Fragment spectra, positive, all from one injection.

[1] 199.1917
160.1808 : 100% = C8H22N3+,
146.1652 : 21% = C7H20N3+,
126.1279 : 17% = C8H16N+,
171.1492 : 13%,
161.1839 : 9%,
186.1601 : 8%,
144.9823 : 6%,
168.0689 : 5%,
170.0965 : 5%,
149.0233 : 4%,
141.9587 : 4%,
143.1543 : 4%,
194.1176 : 3%,
146.9803 : 3%,
182.9852 : 3%,
187.1264 : 3%,
158.0967 : 2%,
129.1387 : 2%,
174.1965 : 2%,
199.1917 : 2% = C10H23N4+ (precursor),
175.0900 : 2%
Interpretation: C10H23N4+; most likely C10H22N4 as [M+H]+. No structure assigned.

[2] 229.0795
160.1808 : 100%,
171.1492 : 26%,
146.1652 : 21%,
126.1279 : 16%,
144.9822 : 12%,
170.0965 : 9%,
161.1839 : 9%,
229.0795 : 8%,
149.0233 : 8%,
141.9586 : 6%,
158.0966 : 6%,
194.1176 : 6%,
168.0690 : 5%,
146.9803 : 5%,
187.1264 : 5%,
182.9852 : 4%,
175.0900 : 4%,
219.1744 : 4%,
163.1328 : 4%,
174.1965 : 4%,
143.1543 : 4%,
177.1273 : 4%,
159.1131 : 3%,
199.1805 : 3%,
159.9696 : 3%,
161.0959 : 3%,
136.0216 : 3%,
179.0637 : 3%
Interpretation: Low-mass fragments fit 170.0965 C12H12N+.

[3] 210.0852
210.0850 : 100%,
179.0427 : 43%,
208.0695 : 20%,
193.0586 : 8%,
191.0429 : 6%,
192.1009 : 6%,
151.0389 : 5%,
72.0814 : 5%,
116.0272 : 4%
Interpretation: Losses from the precursor: NH3 to 193.0586, CH5N to 179.0427. Low-mass fragments fit 72.0814 C4H10N+. Ranked ion formulas (unconfirmed): C7H13N3NaO3+ 0.30. Energy setting: 30.

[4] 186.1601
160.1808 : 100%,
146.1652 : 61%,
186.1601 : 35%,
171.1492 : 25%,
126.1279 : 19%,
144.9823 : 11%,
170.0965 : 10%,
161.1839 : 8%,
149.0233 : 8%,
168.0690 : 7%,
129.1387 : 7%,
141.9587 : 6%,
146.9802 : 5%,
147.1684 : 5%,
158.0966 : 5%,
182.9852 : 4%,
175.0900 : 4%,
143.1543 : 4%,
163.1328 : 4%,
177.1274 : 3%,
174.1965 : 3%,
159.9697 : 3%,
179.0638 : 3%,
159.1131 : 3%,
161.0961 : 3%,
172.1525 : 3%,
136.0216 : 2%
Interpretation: Ion formula C9H20N3O+; adduct and structure open. This scan alone may not settle the call.

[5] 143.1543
126.1279 : 100% = C8H16N+,
143.1543 : 81% = C8H19N2+ (precursor),
127.1311 : 9%,
129.1387 : 7% = C7H17N2+,
136.0216 : 3%
Interpretation: C8H19N2+; most likely C8H18N2 as [M+H]+. No structure assigned.

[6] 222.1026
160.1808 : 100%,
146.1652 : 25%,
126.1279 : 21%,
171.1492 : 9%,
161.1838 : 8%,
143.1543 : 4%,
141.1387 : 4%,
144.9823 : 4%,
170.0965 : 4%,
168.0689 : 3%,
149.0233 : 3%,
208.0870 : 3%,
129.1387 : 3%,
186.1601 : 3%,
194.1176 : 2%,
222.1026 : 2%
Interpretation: No confident match or formula.

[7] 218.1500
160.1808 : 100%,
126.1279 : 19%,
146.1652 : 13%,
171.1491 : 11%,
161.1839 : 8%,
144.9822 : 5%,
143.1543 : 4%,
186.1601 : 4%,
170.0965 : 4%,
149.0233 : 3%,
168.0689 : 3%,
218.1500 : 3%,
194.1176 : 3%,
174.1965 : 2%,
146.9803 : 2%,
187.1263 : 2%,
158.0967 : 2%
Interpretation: Ion formula C9H20N3O3+; adduct and structure open. This scan alone may not settle the call. Much of the strong signal is not assigned to this ion.

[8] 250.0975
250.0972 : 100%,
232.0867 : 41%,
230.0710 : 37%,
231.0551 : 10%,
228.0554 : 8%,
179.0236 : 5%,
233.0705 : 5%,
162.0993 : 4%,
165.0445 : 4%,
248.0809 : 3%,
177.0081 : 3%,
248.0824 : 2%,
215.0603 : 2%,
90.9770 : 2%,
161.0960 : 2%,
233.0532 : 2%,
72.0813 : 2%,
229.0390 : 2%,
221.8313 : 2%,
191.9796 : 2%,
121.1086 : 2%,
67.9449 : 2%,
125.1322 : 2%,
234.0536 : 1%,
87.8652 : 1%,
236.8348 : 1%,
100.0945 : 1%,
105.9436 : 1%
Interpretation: Losses from the precursor: NH3 to 233.0705, H2O to 232.0867. Energy setting: 30.

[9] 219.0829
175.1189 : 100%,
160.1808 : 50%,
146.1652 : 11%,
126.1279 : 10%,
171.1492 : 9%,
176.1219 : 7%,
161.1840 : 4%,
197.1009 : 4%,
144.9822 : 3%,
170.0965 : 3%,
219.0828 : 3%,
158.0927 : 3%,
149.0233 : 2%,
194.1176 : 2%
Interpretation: Unassigned.

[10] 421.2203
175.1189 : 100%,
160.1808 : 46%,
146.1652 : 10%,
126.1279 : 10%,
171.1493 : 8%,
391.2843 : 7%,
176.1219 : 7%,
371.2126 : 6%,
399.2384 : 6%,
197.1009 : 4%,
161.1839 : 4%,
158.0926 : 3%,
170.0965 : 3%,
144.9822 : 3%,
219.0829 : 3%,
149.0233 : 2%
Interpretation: Low-mass fragments fit 171.1493 C9H19N2O+, 160.1808 C8H22N3+, 146.1652 C7H20N3+, 126.1279 C8H16N+.

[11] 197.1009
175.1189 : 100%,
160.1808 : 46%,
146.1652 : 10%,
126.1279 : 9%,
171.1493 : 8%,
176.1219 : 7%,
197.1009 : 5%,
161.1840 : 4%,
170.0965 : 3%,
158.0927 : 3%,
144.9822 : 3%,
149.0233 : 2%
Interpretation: Ion formula C6H14N4NaO2+; adduct and structure open. This scan alone may not settle the call. Much of the strong signal is not assigned to this ion.

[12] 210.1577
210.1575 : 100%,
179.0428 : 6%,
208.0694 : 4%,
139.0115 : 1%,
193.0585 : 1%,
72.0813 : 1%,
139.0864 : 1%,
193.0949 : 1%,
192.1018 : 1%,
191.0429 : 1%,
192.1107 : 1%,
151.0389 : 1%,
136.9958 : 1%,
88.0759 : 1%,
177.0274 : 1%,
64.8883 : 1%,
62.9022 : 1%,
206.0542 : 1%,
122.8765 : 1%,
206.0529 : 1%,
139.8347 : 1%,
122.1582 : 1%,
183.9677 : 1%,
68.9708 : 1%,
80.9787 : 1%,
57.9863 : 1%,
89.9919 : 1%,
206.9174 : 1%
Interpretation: Low-mass fragments fit 88.0759 C4H10NO+, 72.0813 C4H10N+. Energy setting: 30.

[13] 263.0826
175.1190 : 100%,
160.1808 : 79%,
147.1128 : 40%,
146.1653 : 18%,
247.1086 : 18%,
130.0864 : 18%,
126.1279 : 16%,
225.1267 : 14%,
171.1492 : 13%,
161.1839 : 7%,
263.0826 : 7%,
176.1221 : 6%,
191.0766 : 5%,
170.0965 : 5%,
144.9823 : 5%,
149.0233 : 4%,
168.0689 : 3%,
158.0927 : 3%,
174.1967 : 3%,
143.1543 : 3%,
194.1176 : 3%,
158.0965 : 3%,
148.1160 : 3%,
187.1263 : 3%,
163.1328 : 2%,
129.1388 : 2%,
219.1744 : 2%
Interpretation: Low-mass fragments fit 147.1128 C6H15N2O2+, 130.0864 C6H12NO2+.

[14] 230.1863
160.1808 : 100% = C8H22N3+,
146.1652 : 63% = C7H20N3+,
188.1757 : 31% = C9H22N3O+,
171.1492 : 27% = C9H19N2O+,
126.1279 : 19% = C8H16N+,
210.1577 : 15%,
202.1914 : 10% = C10H24N3O+,
144.9823 : 9%,
161.1839 : 9%,
170.0965 : 8%,
174.1601 : 7% = C8H20N3O+,
129.1387 : 7% = C7H17N2+,
149.0233 : 6%,
196.1421 : 6%,
175.1189 : 6%,
186.1602 : 6% = C9H20N3O+,
230.1863 : 6% = C11H24N3O2+ (precursor),
168.0689 : 5%,
147.1684 : 5%,
194.1176 : 5%,
146.9802 : 4%,
158.0966 : 4%,
225.1268 : 4%,
187.1265 : 4%,
143.1544 : 4%,
175.0900 : 4%,
208.0870 : 4%,
174.1964 : 3%
Interpretation: Ion formula C11H24N3O2+; adduct and structure open. This scan alone may not settle the call.

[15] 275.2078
160.1808 : 100% = C8H22N3+,
188.1757 : 42% = C9H22N3O+,
146.1652 : 32% = C7H20N3+,
171.1492 : 24% = C9H19N2O+,
126.1279 : 20% = C8H16N+,
174.1601 : 14% = C8H20N3O+,
133.0972 : 9% = C5H13N2O2+,
161.1839 : 8%,
247.1087 : 6%,
202.1914 : 5% = C10H24N3O+,
275.2078 : 5% = C12H27N4O3+ (precursor),
177.0610 : 4%,
263.0826 : 4%,
189.1788 : 4%,
170.0965 : 4%,
143.1543 : 4%,
144.9823 : 4%,
129.1387 : 4%,
157.1337 : 3%,
225.1267 : 3%,
218.1864 : 3%,
149.0233 : 3%,
168.0689 : 3%,
147.1684 : 3%,
156.1496 : 2%,
196.1420 : 2%,
172.1525 : 2%,
194.1176 : 2%
Interpretation: C12H27N4O3+; most likely C12H26N4O3 as [M+H]+. No structure assigned. Likely class: Carboxylic acids and derivatives. This scan alone may not settle the call.
Possible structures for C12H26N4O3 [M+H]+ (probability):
- 0.15 NCCCCNCCCNC(=O)C(N)CCC(=O)O (in silico)
- 0.03 NCCCNCCCCNC(=O)CCC(N)C(=O)O
- 0.82 something else

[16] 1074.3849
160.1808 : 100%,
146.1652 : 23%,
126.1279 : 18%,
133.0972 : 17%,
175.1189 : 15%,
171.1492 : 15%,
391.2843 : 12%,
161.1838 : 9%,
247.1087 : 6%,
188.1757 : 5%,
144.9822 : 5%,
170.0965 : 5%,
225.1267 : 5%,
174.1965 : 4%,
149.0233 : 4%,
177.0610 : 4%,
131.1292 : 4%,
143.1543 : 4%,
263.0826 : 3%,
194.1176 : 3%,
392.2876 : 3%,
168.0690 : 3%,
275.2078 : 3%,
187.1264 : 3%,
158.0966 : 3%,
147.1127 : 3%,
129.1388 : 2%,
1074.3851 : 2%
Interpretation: Low-mass fragments fit 171.1492 C9H19N2O+, 160.1808 C8H22N3+, 146.1652 C7H20N3+, 133.0972 C5H13N2O2+, 126.1279 C8H16N+.

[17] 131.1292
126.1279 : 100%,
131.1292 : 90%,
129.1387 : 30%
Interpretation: Ion formula C5H15N4+; adduct and structure open. This scan alone may not settle the call. Much of the strong signal is not assigned to this ion.

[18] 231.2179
160.1808 : 100% = C8H22N3+,
188.1758 : 64% = C9H22N3O+,
171.1492 : 29% = C9H19N2O+,
146.1652 : 23% = C7H20N3+,
126.1279 : 18% = C8H16N+,
174.1601 : 14% = C8H20N3O+,
161.1838 : 8%,
196.1421 : 6%,
189.1788 : 6%,
144.9823 : 4%,
143.1544 : 4%,
170.0966 : 3%,
157.1337 : 3%,
149.0233 : 3%,
172.1524 : 3%,
202.1914 : 3%,
156.1497 : 3%,
210.1577 : 3%,
129.1387 : 2%,
174.1963 : 2%,
186.1603 : 2%,
194.1176 : 2%,
168.0690 : 2%
Interpretation: C11H27N4O+; most likely C11H26N4O as [M+H]+. No structure assigned. This scan alone may not settle the call.
Possible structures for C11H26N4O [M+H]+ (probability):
- 0.15 NCCCCNCCCNC(=O)CCCN (in silico)
- 0.03 NCCCNCCCCNC(=O)CCCN (in silico)
- 0.82 something else

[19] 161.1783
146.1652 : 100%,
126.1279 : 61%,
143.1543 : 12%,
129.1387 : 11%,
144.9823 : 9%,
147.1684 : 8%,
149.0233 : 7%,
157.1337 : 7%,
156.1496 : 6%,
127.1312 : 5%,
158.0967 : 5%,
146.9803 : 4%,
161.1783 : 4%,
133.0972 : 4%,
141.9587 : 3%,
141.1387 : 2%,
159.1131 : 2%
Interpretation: Unassigned.
